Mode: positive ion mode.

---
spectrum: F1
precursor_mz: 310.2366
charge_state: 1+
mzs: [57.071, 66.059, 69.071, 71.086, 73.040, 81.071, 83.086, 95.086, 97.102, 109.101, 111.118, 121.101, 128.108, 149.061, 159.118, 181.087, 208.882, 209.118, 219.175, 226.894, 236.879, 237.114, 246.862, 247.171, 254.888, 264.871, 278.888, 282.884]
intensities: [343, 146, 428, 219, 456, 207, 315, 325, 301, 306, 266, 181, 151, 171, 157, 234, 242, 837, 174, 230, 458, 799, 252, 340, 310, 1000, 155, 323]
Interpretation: Tentative composition C18H32NO3+. This scan alone may not settle the call. (p = 0.84). Retention 15.1 min. Collision energy 30.
Fragment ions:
57.071: C4H9+
69.071: C5H9+
71.086: C5H11+
81.071: C6H9+
83.086: C6H11+
95.086: C7H11+
97.102: C7H13+
109.101: C8H13+
111.118: C8H15+
121.101: C9H13+
128.108: C7H14NO+
149.061: C9H9O2+
159.118: C12H15+
181.087: C10H13O3+
209.118: C12H17O3+
219.175: C15H23O+ loss of C3H9NO2

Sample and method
Organism or sample type: Homo sapiens
Mass spectrometer: Agilent 6545 QTOF
Preparation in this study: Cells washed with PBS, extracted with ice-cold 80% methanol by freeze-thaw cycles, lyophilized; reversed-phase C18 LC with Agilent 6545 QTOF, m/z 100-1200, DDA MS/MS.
Sample metadata: extract: 80% methanol; material: breast cancer cells; strain: MDA-MB-231; genotype: KDM2B knockdown (shKDM2B); chromatography: Reversed phase; Agilent InfityLab Poroshell 120 SB-C18 (100 x 2.1mm, 2.7um)
Title: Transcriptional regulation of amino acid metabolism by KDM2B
